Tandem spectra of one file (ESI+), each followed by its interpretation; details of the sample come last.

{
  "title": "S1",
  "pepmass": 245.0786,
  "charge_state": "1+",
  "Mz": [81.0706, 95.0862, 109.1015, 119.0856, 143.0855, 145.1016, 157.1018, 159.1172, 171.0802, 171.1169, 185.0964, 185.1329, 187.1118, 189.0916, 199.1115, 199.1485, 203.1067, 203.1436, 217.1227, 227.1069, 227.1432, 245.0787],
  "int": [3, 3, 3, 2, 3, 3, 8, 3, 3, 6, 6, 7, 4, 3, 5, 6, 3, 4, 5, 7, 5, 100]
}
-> Ion formula probably C12H14NaO4+. Elutes at 8.9 min.

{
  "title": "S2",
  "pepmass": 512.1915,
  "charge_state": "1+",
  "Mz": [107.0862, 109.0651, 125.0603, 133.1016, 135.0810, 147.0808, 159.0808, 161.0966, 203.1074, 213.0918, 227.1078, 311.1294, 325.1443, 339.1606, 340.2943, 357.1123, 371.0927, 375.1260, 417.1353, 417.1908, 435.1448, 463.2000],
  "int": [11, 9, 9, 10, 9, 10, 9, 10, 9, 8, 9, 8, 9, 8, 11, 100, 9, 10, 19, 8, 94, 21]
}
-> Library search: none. No confident formula. Low-mass fragments fit 135.0810 C9H11O+, 133.1016 C10H13+, 125.0603 C7H9O2+, 109.0651 C7H9O+, 107.0862 C8H11+. Elutes at 8.9 min.

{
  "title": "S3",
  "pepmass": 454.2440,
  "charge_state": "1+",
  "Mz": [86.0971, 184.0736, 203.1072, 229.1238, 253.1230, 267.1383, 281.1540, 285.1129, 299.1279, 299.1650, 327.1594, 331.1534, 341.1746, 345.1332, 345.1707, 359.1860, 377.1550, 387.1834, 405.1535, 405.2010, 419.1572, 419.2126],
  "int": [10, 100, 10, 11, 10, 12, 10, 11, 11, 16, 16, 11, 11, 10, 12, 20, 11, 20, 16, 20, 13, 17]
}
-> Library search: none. No confident formula. Low-mass fragments fit 86.0971 C5H12N+. Elutes at 9.1 min.

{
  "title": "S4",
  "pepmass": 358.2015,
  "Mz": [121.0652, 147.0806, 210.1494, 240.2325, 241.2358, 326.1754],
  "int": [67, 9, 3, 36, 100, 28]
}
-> Ion formula probably C21H28NO4+. Another ion of the same compound would help confirm this. Much of the strong signal is not assigned to this ion. Elutes at 9.1 min.

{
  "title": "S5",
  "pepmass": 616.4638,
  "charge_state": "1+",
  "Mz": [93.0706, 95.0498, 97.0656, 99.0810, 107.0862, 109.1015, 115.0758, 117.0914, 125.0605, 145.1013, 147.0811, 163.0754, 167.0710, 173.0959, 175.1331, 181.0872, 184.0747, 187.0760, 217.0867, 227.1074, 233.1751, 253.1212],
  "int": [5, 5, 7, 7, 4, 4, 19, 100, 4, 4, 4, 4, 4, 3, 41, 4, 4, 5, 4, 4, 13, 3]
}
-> [M+NH4]+ of C30H62O11; probably PPG (10), CC(O)COC(C)COC(C)COC(C)COC(C)COC(C)COC(C)COC(C)COC(C)COC(C)CO or a near isomer. Class: Organooxygen compounds. Elutes at 9.1 min.
Fragment ions: 233.1751 C12H25O4+; 227.1074 C15H15O2+; 187.0760 C12H11O2+; 175.1331 C9H19O3+; 125.0605 C7H9O2+; 117.0914 C6H13O2+; 115.0758 C6H11O2+; 107.0862 C8H11+; 99.0810 C6H11O+; 97.0656 C6H9O+; 95.0498 C6H7O+; 93.0706 C7H9+
Structure candidates for C30H62O11 [M+NH4]+, most likely first: 0.21 PPG (10), CC(O)COC(C)COC(C)COC(C)COC(C)COC(C)COC(C)COC(C)COC(C)COC(C)CO; 0.79 not listed

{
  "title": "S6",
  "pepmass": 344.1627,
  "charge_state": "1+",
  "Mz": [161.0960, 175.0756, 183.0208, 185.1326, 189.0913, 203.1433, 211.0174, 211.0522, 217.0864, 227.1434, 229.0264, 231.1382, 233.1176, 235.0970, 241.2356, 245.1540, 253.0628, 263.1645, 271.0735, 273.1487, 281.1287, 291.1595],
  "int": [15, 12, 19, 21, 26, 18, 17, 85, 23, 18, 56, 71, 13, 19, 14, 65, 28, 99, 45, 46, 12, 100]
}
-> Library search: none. No confident formula. Precursor loses C2H8NO4P to 203.1433. Elutes at 9.2 min.

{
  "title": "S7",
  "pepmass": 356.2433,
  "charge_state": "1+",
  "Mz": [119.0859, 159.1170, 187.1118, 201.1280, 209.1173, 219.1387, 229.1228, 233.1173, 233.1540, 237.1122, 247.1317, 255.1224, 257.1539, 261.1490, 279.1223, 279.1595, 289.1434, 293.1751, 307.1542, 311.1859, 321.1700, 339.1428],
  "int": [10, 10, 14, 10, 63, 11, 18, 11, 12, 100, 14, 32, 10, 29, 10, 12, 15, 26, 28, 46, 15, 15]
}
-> Ion formula probably C19H34NO5+. Elutes at 9.2 min.

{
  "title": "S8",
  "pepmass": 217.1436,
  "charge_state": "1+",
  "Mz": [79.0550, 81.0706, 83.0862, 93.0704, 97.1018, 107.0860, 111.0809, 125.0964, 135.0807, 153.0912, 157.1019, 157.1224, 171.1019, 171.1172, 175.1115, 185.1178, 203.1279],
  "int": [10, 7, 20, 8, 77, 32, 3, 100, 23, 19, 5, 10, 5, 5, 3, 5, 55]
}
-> [M+H]+ of C11H20O4, probably Dimethyl azelate, COC(=O)CCCCCCCC(=O)OC. Elutes at 9.2 min.
Fragment ions: 203.1279 C10H19O4+ loss of CH2; 185.1178 C10H17O3+ loss of CH4O; 171.1019 C9H15O3+ loss of C2H6O; 157.1224 C9H17O2+ (*CCCCCCCC(=O)OC); 153.0912 C9H13O2+ loss of C2H8O2; 135.0807 C9H11O+ loss of C2H10O3; 125.0964 C8H13O+ loss of C3H8O3; 107.0860 C8H11+; 97.1018 C7H13+; 93.0704 C7H9+; 83.0862 C6H11+; 81.0706 C6H9+; 79.0550 C6H7+
Structure candidates for C11H20O4 [M+H]+, most likely first: 0.71 Dimethyl azelate, COC(=O)CCCCCCCC(=O)OC; 0.04 10-Methoxy-10-oxodecanoic acid, COC(=O)CCCCCCCCC(=O)O; 0.25 not listed

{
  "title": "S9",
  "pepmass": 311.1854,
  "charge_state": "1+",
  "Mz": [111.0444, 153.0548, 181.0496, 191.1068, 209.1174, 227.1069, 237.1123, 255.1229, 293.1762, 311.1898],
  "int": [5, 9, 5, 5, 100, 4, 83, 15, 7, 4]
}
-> Ion formula probably C17H27O5+. Elutes at 9.3 min.
Fragment ions: 311.1898 C17H27O5+ (precursor); 293.1762 C17H25O4+ loss of H2O; 255.1229 C13H19O5+ loss of C4H8; 237.1123 C13H17O4+ loss of C4H10O; 227.1069 C15H15O2+ loss of C2H12O3; 209.1174 C12H17O3+; 191.1068 C12H15O2+; 181.0496 C9H9O4+; 153.0548 C8H9O3+; 111.0444 C6H7O2+

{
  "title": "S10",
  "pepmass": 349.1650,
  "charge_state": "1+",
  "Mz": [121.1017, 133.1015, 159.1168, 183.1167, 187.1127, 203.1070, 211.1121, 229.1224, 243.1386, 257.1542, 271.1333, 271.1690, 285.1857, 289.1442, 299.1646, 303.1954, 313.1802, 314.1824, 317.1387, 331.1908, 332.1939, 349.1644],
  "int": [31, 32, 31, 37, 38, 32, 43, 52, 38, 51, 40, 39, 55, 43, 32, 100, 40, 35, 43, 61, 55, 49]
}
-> Ion formula C19H25O6+; adduct and structure open. Elutes at 9.3 min.
Fragment ions: 349.1644 C19H25O6+ (precursor); 317.1387 C18H21O5+ loss of CH4O; 289.1442 C17H21O4+ loss of C2H4O2; 271.1333 C17H19O3+ loss of C2H6O3; 257.1542 C17H21O2+ loss of C2H4O4; 243.1386 C16H19O2+; 229.1224 C15H17O2+; 211.1121 C15H15O+; 203.1070 C13H15O2+; 187.1127 C13H15O+; 183.1167 C14H15+; 159.1168 C12H15+; 133.1015 C10H13+; 121.1017 C9H13+

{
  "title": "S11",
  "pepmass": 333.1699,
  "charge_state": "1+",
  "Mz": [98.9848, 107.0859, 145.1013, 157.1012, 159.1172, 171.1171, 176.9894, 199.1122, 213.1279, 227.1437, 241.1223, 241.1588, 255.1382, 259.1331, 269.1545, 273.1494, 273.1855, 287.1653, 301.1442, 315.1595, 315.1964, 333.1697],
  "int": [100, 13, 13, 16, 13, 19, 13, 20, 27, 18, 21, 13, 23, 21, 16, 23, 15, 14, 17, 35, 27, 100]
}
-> Ion formula C19H25O5+; adduct and structure open. Elutes at 9.3 min.
Fragment ions: 333.1697 C19H25O5+ (precursor); 315.1595 C19H23O4+ loss of H2O; 301.1442 C18H21O4+ loss of CH4O; 287.1653 C18H23O3+ loss of CH2O2; 273.1494 C17H21O3+ loss of C2H4O2; 269.1545 C18H21O2+ loss of CH2O2 + H2O; 259.1331 C16H19O3+ loss of C3H6O2; 255.1382 C17H19O2+ loss of C2H6O3; 241.1588 C17H21O+ loss of C2H4O4; 227.1437 C16H19O+; 213.1279 C15H17O+; 199.1122 C14H15O+; 171.1171 C13H15+; 159.1172 C12H15+; 157.1012 C12H13+; 145.1013 C11H13+; 107.0859 C8H11+

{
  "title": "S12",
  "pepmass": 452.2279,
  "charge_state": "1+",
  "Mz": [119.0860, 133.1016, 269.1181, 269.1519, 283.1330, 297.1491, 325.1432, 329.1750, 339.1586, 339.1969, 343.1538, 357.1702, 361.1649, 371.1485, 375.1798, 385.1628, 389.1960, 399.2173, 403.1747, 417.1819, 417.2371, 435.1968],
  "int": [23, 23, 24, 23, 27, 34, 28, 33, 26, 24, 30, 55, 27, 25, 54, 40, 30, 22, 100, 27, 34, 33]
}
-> Ion C23H34NO8+, likely [M+NH4]+ of C23H30O8; structure open. Elutes at 9.4 min.

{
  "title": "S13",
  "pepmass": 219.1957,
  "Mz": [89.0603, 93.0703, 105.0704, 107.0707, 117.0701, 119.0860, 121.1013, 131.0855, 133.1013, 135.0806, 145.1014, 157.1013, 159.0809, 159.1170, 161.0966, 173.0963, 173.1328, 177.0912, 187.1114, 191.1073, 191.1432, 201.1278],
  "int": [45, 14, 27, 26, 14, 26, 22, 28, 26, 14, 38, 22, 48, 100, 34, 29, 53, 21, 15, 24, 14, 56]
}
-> Ion formula C12H27O3+; adduct and structure open. A better scan would help confirm this. Elutes at 9.5 min.

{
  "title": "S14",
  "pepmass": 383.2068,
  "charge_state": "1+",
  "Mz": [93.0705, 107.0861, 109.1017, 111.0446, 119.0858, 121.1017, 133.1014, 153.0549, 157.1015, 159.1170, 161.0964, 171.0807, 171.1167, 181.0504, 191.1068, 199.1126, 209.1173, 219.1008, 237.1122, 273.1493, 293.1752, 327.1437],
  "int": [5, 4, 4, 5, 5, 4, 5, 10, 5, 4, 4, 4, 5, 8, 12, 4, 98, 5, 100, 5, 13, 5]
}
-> Ion formula probably C20H31O7+. Elutes at 9.5 min.
Fragment ions: 293.1752 C17H25O4+ loss of C3H6O3; 273.1493 C17H21O3+; 237.1122 C13H17O4+; 209.1173 C12H17O3+; 199.1126 C14H15O+; 191.1068 C12H15O2+; 181.0504 C9H9O4+; 171.1167 C13H15+; 171.0807 C12H11O+; 161.0964 C11H13O+; 159.1170 C12H15+; 157.1015 C12H13+; 153.0549 C8H9O3+; 133.1014 C10H13+; 121.1017 C9H13+; 119.0858 C9H11+; 111.0446 C6H7O2+; 109.1017 C8H13+; 107.0861 C8H11+; 93.0705 C7H9+

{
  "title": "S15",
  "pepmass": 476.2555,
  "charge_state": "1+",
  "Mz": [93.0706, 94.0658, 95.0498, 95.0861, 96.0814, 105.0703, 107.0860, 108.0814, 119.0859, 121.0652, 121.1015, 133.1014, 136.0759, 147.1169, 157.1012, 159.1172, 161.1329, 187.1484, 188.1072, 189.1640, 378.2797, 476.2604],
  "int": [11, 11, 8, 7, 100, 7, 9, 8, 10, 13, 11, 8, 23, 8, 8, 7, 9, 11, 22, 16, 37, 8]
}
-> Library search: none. Candidate ion formulas, none certain: C26H39NO5P+ (score 0.18, explains 100%). Precursor loses H3PO4 to 378.2797. Low-mass fragments fit 161.1329 C12H17+, 159.1172 C12H15+, 157.1012 C12H13+, 147.1169 C11H15+, 136.0759 C8H10NO+, 133.1014 C10H13+, 121.1015 C9H13+, 121.0652 C8H9O+, 119.0859 C9H11+, 108.0814 C7H10N+, 107.0860 C8H11+, 105.0703 C8H9+, 96.0814 C6H10N+, 95.0861 C7H11+, 95.0498 C6H7O+, 94.0658 C6H8N+, 93.0706 C7H9+. Often a marker: 136.0759 (tyrosine immonium); isomers are possible. Elutes at 9.5 min.

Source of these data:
Source given for the study: environmental samples
Mass spectrometer: Q Exactive
Preparation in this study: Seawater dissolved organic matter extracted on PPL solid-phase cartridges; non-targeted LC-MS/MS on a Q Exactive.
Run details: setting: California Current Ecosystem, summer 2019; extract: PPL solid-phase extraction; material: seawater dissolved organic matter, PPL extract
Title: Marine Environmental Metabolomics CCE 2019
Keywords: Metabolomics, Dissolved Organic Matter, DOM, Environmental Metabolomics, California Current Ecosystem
